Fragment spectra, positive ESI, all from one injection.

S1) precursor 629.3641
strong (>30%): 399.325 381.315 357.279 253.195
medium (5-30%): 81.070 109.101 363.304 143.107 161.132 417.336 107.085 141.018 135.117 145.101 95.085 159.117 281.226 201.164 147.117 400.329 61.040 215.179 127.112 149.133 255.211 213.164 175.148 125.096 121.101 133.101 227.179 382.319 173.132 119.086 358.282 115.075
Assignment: Fragments with one fitting formula: 173.132 C13H17+, 161.132 C12H17+, 159.117 C12H15+, 149.133 C11H17+, 147.117 C11H15+, 145.101 C11H13+, 143.107 C8H15O2+, 135.117 C10H15+, 133.101 C10H13+, 127.112 C8H15O+, 125.096 C8H13O+, 121.101 C9H13+, 119.086 C9H11+, 115.075 C6H11O2+, 109.101 C8H13+, 107.085 C8H11+, 95.085 C7H11+, 81.070 C6H9+. Candidate ion formulas, none certain: C31H53N2O11+, score 0.29. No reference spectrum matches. RT 4.5 min.

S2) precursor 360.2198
strong (>30%): 85.028 [C4H5O2+] 360.220 [precursor]
medium (5-30%): 81.070 [C6H9+] 130.086 [C6H12NO2+] 60.081 [C3H10N+] 130.050 [C5H8NO3+] 95.085 [C7H11+] 109.101 [C8H13+] 127.039 [C6H7O3+] 133.101 [C10H13+] 70.065 [C4H8N+] 107.085 [C8H11+] 137.132 [C10H17+] 96.089 119.085 [C9H11+] 93.070 [C7H9+] 67.054 [C5H7+] 151.111 [C10H15O+] 341.246 123.117 [C9H15+] 253.143 [C14H21O4+] 121.101 [C9H13+] 161.132 [C12H17+] 147.117 [C11H15+] 84.081 [C5H10N+]
weak (<5%): 122.027 135.117 86.096 159.117 71.086 69.070 86.032 156.146
Assignment: Best ion formula, uncertain: C18H34NO4S+. This scan alone may not settle the call. (p = 0.79). RT 4.5 min.

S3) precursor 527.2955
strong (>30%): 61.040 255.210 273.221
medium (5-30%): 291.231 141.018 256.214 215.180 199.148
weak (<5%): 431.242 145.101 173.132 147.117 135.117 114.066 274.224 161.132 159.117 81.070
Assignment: Candidate ion formulas, none certain: C26H43N2O9+, score 0.50. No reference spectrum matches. RT 4.5 min.

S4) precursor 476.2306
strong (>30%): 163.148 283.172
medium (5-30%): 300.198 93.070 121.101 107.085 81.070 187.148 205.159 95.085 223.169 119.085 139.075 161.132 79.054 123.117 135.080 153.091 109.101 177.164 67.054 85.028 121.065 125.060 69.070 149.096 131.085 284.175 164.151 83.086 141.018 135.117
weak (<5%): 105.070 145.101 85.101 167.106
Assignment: Losses from the precursor: C6H8O6 to 300.198. Candidate ion formulas, none certain: C22H38NO8S+, score 0.52. If C22H38NO8S+: main product ions: 300.198 C16H30NO2S+, 283.172 C16H27O2S+, 223.169 C14H23O2+, 205.159 C14H21O+, 187.148 C14H19+, 177.164 C13H21+, 167.106 C10H15O2+, 163.148 C12H19+, 161.132 C12H17+, 153.091 C9H13O2+, 149.096 C10H13O+, 145.101 C11H13+, 141.018 C6H5O4+, 139.075 C8H11O2+, 135.117 C10H15+, 135.080 C9H11O+, 131.085 C10H11+, 125.060 C7H9O2+, 123.117 C9H15+, 121.101 C9H13+, 121.065 C8H9O+, 119.085 C9H11+, 109.101 C8H13+, 107.085 C8H11+, 105.070 C8H9+, 95.085 C7H11+, 93.070 C7H9+, 85.101 C6H13+, 85.028 C4H5O2+, 83.086 C6H11+, 81.070 C6H9+, 79.054 C6H7+, 69.070 C5H9+, 67.054 C5H7+. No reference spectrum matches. RT 4.6 min.

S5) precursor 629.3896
strong (>30%): 381.315 399.326 [C27H43O2+]
medium (5-30%): 127.112 [C8H15O+] 363.304 109.101 [C8H13+] 253.195 [C19H25+] 382.318 145.101 [C11H13+] 295.241 [C22H31+] 213.164 [C16H21+] 201.164 [C15H21+] 417.337 [C27H45O3+] 159.117 [C12H15+] 107.085 [C8H11+] 255.210 [C19H27+] 81.070 [C6H9+] 400.328 227.179 [C17H23+] 95.085 [C7H11+] 199.148 [C15H19+] 161.132 [C12H17+] 133.101 [C10H13+] 141.018 [C6H5O4+] 185.133 [C14H17+] 173.132 [C13H17+] 135.117 [C10H15+] 143.107 [C8H15O2+] 215.179 [C16H23+] 241.195 [C18H25+] 281.226 [C21H29+] 119.085 [C9H11+]
weak (<5%): 171.117 [C13H15+] 121.101 [C9H13+] 147.117 [C11H15+] 175.148 [C13H19+] 279.210 [C21H27+]
Assignment: C33H57O11+; most likely C33H56O11 as [M+H]+. No structure assigned. Class: Steroids and steroid derivatives. (p = 0.93). RT 4.6 min.

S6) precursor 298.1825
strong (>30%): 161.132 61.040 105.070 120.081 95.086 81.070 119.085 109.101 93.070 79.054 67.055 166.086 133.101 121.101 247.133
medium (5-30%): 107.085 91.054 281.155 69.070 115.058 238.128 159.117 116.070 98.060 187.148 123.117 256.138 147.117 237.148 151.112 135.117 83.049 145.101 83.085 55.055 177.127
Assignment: Losses from the precursor: NH3 to 281.155. Fragments with one fitting formula: 161.132 C12H17+, 151.112 C10H15O+, 147.117 C11H15+, 135.117 C10H15+, 133.101 C10H13+, 123.117 C9H15+, 121.101 C9H13+, 120.081 C8H10N+, 119.085 C9H11+, 116.070 C5H10NO2+, 109.101 C8H13+, 107.085 C8H11+, 105.070 C8H9+, 98.060 C5H8NO+, 95.086 C7H11+, 93.070 C7H9+, 91.054 C7H7+, 83.085 C6H11+, 83.049 C5H7O+, 81.070 C6H9+, 79.054 C6H7+, 69.070 C5H9+, 67.055 C5H7+, 55.055 C4H7+. Possible markers: 120.081 (phenylalanine immonium), 91.054 (benzyl or tropylium). No confident formula. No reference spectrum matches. RT 4.6 min.

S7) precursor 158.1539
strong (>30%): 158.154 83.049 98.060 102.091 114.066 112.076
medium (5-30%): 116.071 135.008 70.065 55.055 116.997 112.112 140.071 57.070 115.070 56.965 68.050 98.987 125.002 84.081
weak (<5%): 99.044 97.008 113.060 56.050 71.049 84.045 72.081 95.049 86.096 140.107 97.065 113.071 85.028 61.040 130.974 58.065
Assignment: C9H20NO+; most likely C9H19NO as [M+H]+. No structure assigned. RT 4.6 min.

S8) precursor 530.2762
strong (>30%): 414.300 61.040 339.267 [C24H35O+]
medium (5-30%): 114.066 76.039 [C2H6NO2+] 257.226 [C19H29+] 321.258 [C24H33+] 199.021 [C12H7OS+] 135.117 [C10H15+] 107.085 [C8H11+] 95.086 [C7H11+] 415.305 81.070 [C6H9+] 161.133 [C12H17+] 255.211 [C19H27+] 121.101 [C9H13+] 149.132 [C11H17+] 489.244 133.101 [C10H13+] 147.116 [C11H15+] 175.149 [C13H19+] 215.179 [C16H23+] 158.081 [C7H12NO3+] 301.251 [C21H33O+] 145.101 [C11H13+] 201.163 [C15H21+] 136.048 119.085 [C9H11+] 109.101 [C8H13+] 256.215 93.070 [C7H9+] 189.163 [C14H21+] 105.070 [C8H9+] 187.147 [C14H19+] 211.148 [C16H19+] 159.117 [C12H15+]
Assignment: C26H44NO8S+; most likely C26H43NO8S as [M+H]+. No structure assigned. Class: Steroids and steroid derivatives. This scan alone may not settle the call. (p = 0.83). RT 4.6 min.
Possible structures for C26H43NO8S [M+H]+ (probability): 0.27 glycodeoxycholic acid 3-sulfate, CC(CCC(=O)NCC(=O)O)C1CCC2C3CCC4CC(OS(=O)(=O)O)CCC4(C)C3CC(O)C12C; 0.05 CC(CCC(=O)NCC(=O)O)C1CCC2C3C(O)CC4CC(OS(=O)(=O)O)CCC4(C)C3CCC12C; 0.68 none of these

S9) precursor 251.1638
strong (>30%): 209.117 [C12H17O3+ (C3H6 lost)] 211.107 251.164 [precursor] 233.154 [C15H21O2+ (H2O lost)] 121.101 [C9H13+]
medium (5-30%): 195.101 [C11H15O3+ (C4H8 lost)] 205.159 [C14H21O+ (CH2O2 lost)] 57.070 [C4H9+] 95.086 [C7H11+] 135.080 [C9H11O+] 81.070 [C6H9+] 93.070 [C7H9+] 123.080 [C8H11O+] 119.085 [C9H11+] 107.085 [C8H11+] 145.101 [C11H13+] 191.106 [C12H15O2+ (C3H8O lost)] 187.148 [C14H19+ (CH2O2 + H2O lost)] 105.070 [C8H9+] 153.054 [C8H9O3+ (C7H14 lost)] 139.039 [C7H7O3+] 140.079 139.075 [C8H11O2+] 137.096 [C9H13O+] 215.143 [C15H19O+ (2 H2O lost)] 210.120 149.096 [C10H13O+] 159.117 [C12H15+ (C3H8O3 lost)] 83.049 [C5H7O+] 123.117 [C9H15+]
weak (<5%): 109.101 [C8H13+] 133.101 [C10H13+] 111.080 [C7H11O+] 135.117 [C10H15+] 177.091 [C11H13O2+ (C4H10O lost)] 67.055 [C5H7+]
Assignment: C15H23O3+; most likely C15H22O3 as [M+H]+. No structure assigned. (p = 0.89). RT 4.6 min.

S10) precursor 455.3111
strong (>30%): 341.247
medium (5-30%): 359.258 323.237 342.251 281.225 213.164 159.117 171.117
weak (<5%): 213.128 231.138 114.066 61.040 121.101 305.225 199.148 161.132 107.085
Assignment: Candidate ion formulas, none certain: C24H43N2O6+, score 0.71. If C24H43N2O6+: main product ions: 359.258 C23H35O3+, 341.247 C23H33O2+, 323.237 C23H31O+, 281.225 C21H29+, 231.138 C15H19O2+, 213.164 C16H21+, 213.128 C15H17O+, 171.117 C13H15+, 159.117 C12H15+, 121.101 C9H13+. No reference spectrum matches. RT 4.6 min.

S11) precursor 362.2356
strong (>30%): 85.028 [C4H5O2+] 362.236 [precursor] 88.039 [C3H6NO2+]
medium (5-30%): 138.022 [C3H8NO3S+] 255.159 [C14H23O4+] 130.087 [C6H12NO2+] 60.081 [C3H10N+] 135.117 [C10H15+] 197.136 [C12H21S+] 120.995 [C3H5O3S+] 153.127 [C10H17O+] 107.085 [C8H11+] 95.085 [C7H11+]
weak (<5%): 81.070 [C6H9+] 69.070 [C5H9+] 93.070 [C7H9+]
Assignment: Best ion formula, uncertain: C18H36NO4S+. This scan alone may not settle the call. (p = 0.79). RT 4.6 min.
Possible structures for C18H36NO4S [M]+ (probability): 0.06 C[N+](C)(C)CC(CC(=O)O)OC(=O)CCCCCCCCCCS (in silico); 0.06 CSCCCCCCCCCC(=O)OC(CC(=O)O)C[N+](C)(C)C (in silico); 0.88 none of these

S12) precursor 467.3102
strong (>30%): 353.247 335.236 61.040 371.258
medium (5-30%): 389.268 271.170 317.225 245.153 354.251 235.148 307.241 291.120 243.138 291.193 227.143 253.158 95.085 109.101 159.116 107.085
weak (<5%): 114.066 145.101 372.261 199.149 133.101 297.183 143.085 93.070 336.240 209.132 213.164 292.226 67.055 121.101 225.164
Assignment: Fragments with one fitting formula: 159.116 C12H15+, 109.101 C8H13+, 107.085 C8H11+, 95.085 C7H11+. Candidate ion formulas, none certain: C25H43N2O6+, score 0.34. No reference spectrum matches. RT 4.6 min.

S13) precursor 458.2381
strong (>30%): 135.117 [C10H15+] 187.148 [C14H19+] 95.085 [C7H11+] 247.169 [C16H23O2+] 81.070 [C6H9+] 85.028 [C4H5O2+] 93.070 [C7H9+] 107.086 [C8H11+] 137.132 [C10H17+] 87.044 [C4H7O2+] 229.159 [C16H21O+] 149.132 [C11H17+]
medium (5-30%): 145.101 [C11H13+] 67.055 [C5H7+] 79.054 [C6H7+] 133.101 [C10H13+] 211.148 [C16H19+] 131.085 [C10H11+] 119.086 [C9H11+] 185.132 [C14H17+] 169.101 [C13H13+] 159.117 [C12H15+] 109.101 [C8H13+] 105.070 [C8H9+] 121.101 [C9H13+] 115.039 [C5H7O3+] 111.044 [C6H7O2+] 91.054 [C7H7+] 147.117 [C11H15+] 201.164 [C15H21+] 97.065 [C6H9O+] 60.081 117.070 [C9H9+] 173.096 [C12H13O+] 85.065 [C5H9O+] 151.148 [C11H19+]
Assignment: Best ion formula, uncertain: C22H36NO9+. (p = 0.63). RT 4.6 min.

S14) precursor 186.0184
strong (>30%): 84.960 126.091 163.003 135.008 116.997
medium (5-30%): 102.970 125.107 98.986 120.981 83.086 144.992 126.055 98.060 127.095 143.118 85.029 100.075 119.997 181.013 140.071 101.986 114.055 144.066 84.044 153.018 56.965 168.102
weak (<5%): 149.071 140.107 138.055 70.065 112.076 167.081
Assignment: No confident formula. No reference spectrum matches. RT 4.6 min.

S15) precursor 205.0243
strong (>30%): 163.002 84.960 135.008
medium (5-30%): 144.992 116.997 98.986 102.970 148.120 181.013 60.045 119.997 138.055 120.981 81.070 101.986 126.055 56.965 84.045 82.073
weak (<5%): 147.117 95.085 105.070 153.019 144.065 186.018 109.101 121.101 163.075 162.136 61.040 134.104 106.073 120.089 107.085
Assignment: Likely calcium adduct ion: CaC3H9N4O4+. (p = 0.82). RT 4.7 min.

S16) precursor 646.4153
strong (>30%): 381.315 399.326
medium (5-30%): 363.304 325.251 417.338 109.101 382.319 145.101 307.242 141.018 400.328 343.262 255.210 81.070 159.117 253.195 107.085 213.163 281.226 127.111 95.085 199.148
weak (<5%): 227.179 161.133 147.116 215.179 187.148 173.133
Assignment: C33H60NO11+; most likely C33H56O11 as [M+NH4]+. No structure assigned. RT 4.7 min.

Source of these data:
Species: Homo sapiens
Instrument: Q Exactive
Preparation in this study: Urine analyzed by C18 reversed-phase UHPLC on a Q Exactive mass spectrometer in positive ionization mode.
Method: C18 RP-UHPLC positive mode, Q Exactive
Clinical group: type 1 diabetes
Material: urine
Dataset: SEED Grants - - Urine
Keywords: GNPS, Urine, SEED Grants, Metabolomics
Accession: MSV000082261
